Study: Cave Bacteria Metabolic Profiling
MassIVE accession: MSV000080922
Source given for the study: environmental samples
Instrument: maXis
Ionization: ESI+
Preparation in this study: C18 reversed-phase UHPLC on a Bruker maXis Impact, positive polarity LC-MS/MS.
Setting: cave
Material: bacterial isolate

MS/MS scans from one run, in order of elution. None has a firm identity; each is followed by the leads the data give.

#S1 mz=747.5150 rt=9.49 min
strong: 311.256 [C19H35O3+]	575.499	576.503	577.508 | weak: 81.071 [C6H9+]	83.084 [C6H11+]	95.086 [C7H11+]	109.100 [C8H13+]	121.099	123.116 [C9H15+]	135.118 [C10H15+]	151.152	195.002	219.213 [C16H27+]	237.218	265.250 [C18H33O+]	266.247	339.288 [C21H39O3+]
Best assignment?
C40H76O10P+; most likely C40H75O10P as [M+H]+. No structure assigned.

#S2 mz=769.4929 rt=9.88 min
strong: 195.003 [C3H9NaO6P+]	575.498	769.491 [C40H75NaO10P+ (precursor)] | weak: 95.085 [C7H11+]	176.987	195.031 [C9H7O5+]	196.003	197.001	198.125	313.147	313.263	361.768	441.238	526.392	537.479	576.505	577.499	597.477
Annotation?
Ion formula probably C40H75NaO10P+.

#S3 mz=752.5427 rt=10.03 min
strong: 195.007	225.214	325.278	537.488 [C34H65O4+]	563.498	564.498 [C35H66NO4+]	565.503	578.511 | weak: 95.084 [C7H11+]	111.117 [C8H15+]	113.130	166.093	198.973	239.238 [C16H31O+]	247.235	265.252 [C18H33O+]	299.254	423.213 [C19H36O8P+]
What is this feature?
Ion formula probably C39H79NO10P+.
